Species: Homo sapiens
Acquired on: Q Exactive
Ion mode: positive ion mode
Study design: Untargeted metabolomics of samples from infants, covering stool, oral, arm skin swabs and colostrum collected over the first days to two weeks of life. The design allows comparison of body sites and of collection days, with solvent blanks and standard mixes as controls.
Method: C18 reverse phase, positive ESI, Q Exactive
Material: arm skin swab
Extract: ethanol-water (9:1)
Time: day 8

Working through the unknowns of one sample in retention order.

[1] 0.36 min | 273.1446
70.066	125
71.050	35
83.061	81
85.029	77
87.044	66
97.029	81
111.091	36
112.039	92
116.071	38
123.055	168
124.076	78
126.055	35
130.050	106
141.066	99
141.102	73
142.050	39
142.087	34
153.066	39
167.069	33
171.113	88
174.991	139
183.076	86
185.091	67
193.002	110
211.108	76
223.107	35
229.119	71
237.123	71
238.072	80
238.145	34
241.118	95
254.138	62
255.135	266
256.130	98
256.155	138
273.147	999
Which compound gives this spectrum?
Ion formula probably C12H21N2O5+. Estimated probability 0.63.
Peak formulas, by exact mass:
- 273.147 precursor
- 255.135 C12H19N2O4+ (loss of H2O)
- 241.118 C11H17N2O4+ (loss of CH4O)
- 237.123 C12H17N2O3+ (loss of 2 H2O)
- 229.119 C10H17N2O4+ (loss of C2H4O)
- 223.107 C11H15N2O3+ (loss of CH6O2)
- 211.108 C10H15N2O3+ (loss of C2H6O2)
- 185.091 C8H13N2O3+ (loss of C4H8O2)
- 183.076 C8H11N2O3+ (loss of C4H10O2)
- 171.113 C8H15N2O2+
- 153.066 C7H9N2O2+
- 142.087 C7H12NO2+
- 142.050 C6H8NO3+
- 141.102 C7H13N2O+
- 141.066 C6H9N2O2+
- 130.050 C5H8NO3+
- 126.055 C6H8NO2+
- 124.076 C7H10NO+
- 123.055 C6H7N2O+
- 116.071 C5H10NO2+
- 112.039 C5H6NO2+
- 111.091 C6H11N2+
- 97.029 C5H5O2+
- 87.044 C4H7O2+
- 85.029 C4H5O2+
- 83.061 C4H7N2+
- 71.050 C4H7O+
- 70.066 C4H8N+

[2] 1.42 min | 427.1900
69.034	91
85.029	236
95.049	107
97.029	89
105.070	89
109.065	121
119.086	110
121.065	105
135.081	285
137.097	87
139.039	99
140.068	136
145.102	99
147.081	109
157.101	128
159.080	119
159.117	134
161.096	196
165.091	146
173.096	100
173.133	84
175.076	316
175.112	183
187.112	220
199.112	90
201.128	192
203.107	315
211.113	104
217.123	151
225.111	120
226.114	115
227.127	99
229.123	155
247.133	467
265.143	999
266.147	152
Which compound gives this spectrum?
Small ions: 173.133 C13H17+, 159.117 C12H15+, 157.101 C12H13+, 145.102 C11H13+, 119.086 C9H11+, 105.070 C8H9+, 85.029 C4H5O2+, 69.034 C4H5O+. Formula candidates: C28H27O4+, score 0.48. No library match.

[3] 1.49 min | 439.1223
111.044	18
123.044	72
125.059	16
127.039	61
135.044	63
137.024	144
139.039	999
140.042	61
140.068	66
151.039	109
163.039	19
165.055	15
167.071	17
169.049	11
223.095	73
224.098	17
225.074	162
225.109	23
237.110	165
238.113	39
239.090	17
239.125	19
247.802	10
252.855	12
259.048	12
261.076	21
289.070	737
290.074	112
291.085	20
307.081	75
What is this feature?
Formula candidates: C14H24N4O10P+, score 0.12. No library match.
